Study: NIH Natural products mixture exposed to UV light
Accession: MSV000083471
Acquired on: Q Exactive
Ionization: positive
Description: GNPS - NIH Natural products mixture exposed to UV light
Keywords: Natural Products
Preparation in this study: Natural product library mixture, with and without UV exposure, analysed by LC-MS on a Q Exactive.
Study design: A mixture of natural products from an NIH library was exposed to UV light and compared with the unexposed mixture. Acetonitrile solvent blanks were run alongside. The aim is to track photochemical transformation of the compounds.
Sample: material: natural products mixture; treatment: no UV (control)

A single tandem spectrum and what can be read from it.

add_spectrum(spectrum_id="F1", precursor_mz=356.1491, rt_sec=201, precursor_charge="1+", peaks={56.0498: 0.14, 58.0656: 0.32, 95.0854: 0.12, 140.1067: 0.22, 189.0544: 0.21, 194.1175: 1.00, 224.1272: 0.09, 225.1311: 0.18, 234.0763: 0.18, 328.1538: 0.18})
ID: Best ion formula, uncertain: C20H22NO5+.
Peaks:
56.0498 C3H6N+
58.0656 C3H8N+
95.0854 C7H11+
140.1067 C8H14NO+
189.0544 C11H9O3+
194.1175 C11H16NO2+
224.1272 C12H18NO3+
234.0763 C12H12NO4+
328.1538 C19H22NO4+ loss of CO
